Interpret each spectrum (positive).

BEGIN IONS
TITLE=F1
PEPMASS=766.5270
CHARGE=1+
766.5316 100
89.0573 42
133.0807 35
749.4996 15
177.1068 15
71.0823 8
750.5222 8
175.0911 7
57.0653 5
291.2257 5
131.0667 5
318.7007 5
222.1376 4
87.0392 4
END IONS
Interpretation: C39H76NO13+; most likely C39H72O13 as [M+NH4]+. No structure assigned. Observed at 149 s.

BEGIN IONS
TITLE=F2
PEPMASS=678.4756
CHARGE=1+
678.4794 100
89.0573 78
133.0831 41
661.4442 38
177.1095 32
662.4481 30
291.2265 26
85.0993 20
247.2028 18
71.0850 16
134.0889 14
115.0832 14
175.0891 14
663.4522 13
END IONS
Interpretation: Ion formula probably C35H68NO11+. Observed at 150 s.

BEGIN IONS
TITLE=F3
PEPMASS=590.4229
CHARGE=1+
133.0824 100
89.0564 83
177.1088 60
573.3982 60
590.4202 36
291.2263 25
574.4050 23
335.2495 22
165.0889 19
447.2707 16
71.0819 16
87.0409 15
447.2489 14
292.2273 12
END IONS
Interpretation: Ion formula C31H60NO9+; adduct and structure open. A better scan would help confirm this. Much of the strong signal is not assigned to this ion. Observed at 151 s.

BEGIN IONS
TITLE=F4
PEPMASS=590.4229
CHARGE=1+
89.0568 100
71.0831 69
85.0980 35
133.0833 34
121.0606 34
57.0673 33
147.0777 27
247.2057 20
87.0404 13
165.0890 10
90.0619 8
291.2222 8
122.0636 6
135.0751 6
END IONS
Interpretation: Ion formula probably C31H60NO9+. A better scan would help confirm this. Much of the strong signal is not assigned to this ion. Observed at 151 s.

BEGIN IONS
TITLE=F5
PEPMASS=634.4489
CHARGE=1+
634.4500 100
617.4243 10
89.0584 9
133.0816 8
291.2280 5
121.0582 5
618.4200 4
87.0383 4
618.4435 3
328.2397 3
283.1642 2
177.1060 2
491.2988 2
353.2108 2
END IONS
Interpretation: Ion formula C33H64NO10+; adduct and structure open. Observed at 151 s.

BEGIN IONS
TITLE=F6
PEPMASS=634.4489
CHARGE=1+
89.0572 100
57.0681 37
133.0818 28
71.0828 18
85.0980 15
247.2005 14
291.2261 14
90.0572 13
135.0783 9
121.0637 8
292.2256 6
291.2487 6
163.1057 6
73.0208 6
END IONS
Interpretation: Ion formula C33H64NO10+; adduct and structure open. A better scan would help confirm this. Much of the strong signal is not assigned to this ion. Observed at 151 s.

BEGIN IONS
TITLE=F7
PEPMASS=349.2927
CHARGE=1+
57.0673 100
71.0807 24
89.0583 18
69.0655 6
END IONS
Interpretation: Ion formula C19H41O5+; adduct and structure open. A better scan would help confirm this. Much of the strong signal is not assigned to this ion. Observed at 151 s.

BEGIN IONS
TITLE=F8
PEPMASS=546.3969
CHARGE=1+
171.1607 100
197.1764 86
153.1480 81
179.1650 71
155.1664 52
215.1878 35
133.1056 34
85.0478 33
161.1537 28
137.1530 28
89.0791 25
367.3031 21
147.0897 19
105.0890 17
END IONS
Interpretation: Ion formula C29H56NO8+; adduct and structure open. A better scan would help confirm this. Confidence 0.91. Observed at 153 s.
Fragment ions: 161.1537 = C9H21O2+

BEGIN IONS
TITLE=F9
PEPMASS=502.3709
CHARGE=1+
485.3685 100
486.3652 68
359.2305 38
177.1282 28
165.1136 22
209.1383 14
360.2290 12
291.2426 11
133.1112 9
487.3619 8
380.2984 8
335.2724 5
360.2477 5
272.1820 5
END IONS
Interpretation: Ion formula probably C27H52NO7+. A better scan would help confirm this. Confidence 0.78. Observed at 153 s.
Fragment ions: 177.1282 = C12H17O+; 209.1383 = C9H21O5+; 272.1820 = C14H26NO4+; 380.2984 = C19H42NO6+

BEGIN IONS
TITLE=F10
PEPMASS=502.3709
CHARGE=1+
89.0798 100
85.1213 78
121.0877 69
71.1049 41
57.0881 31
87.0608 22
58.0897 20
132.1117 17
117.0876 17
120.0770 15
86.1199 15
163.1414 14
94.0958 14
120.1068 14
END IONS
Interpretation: Ion formula probably C27H52NO7+. A better scan would help confirm this. Much of the strong signal is not assigned to this ion. Observed at 153 s.

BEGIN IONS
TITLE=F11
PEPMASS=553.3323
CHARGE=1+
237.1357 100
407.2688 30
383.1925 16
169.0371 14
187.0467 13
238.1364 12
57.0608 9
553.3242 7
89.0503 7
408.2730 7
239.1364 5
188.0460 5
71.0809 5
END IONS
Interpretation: Ion formula C28H50NaO9+; adduct and structure open. A better scan would help confirm this. Much of the strong signal is not assigned to this ion. Observed at 154 s.

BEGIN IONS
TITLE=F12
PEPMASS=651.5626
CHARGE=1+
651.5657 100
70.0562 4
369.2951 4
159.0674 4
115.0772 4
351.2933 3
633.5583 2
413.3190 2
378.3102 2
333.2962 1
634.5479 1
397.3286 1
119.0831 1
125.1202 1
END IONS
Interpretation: Ion formula C39H75N2O5+; adduct and structure open. A better scan would help confirm this. Confidence 0.94. Observed at 154 s.
Fragment ions: 333.2962 = C19H41O4+; 369.2951 = C22H41O4+; 397.3286 = C24H45O4+; 633.5583 = C39H73N2O4+ (loss of H2O); 651.5657 = C39H75N2O5+ (precursor)

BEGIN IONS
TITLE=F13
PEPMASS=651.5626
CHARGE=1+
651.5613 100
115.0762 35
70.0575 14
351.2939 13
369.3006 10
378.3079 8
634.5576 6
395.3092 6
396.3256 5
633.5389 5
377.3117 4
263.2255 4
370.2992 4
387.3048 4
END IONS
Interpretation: Tentatively CCCCCCCCC=CCCCCCCCCCCCC(=O)OC(CCCCC)CCCCCC(=O)NC(CCCN)C(=O)O or a related isomer (C39H74N2O5, [M+H]+). A better scan would help confirm this. Confidence 0.52. Observed at 154 s.
Fragment ions: 115.0762 = C6H11O2+; 369.3006 = C22H41O4+; 651.5613 = C39H75N2O5+ (precursor)

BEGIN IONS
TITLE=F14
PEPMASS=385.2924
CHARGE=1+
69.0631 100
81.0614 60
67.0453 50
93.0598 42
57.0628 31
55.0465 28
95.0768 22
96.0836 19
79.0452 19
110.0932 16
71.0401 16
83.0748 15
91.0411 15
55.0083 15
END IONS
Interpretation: Ion formula probably C20H42NaO5+. Another ion of the same compound would help confirm this. Much of the strong signal is not assigned to this ion. Observed at 154 s.

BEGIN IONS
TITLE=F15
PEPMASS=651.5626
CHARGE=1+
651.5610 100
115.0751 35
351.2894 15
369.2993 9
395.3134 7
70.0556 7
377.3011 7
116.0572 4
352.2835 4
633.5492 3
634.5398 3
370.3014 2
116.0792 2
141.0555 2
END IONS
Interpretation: Tentatively CCCCCCCCC=CCCCCCCCCCCCC(=O)OC(CCCCC)CCCCCC(=O)NC(CCCN)C(=O)O or a related isomer (C39H74N2O5, [M+H]+). A better scan would help confirm this. Confidence 0.52. Observed at 156 s.
Fragment ions: 115.0751 = C6H11O2+; 141.0555 = C7H9O3+; 351.2894 = C22H39O3+; 352.2835 = C21H38NO3+; 369.2993 = C22H41O4+; 395.3134 = C24H43O4+; 633.5492 = C39H73N2O4+ (loss of H2O); 634.5398 = C39H72NO5+ (loss of NH3); 651.5610 = C39H75N2O5+ (precursor)

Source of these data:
Organism or sample type: Antarctic bacteria
Acquired on: Agilent QTOF
Preparation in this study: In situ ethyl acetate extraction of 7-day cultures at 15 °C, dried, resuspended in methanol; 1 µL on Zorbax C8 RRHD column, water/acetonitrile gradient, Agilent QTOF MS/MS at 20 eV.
Treatment: untreated control
Medium: CGA
Data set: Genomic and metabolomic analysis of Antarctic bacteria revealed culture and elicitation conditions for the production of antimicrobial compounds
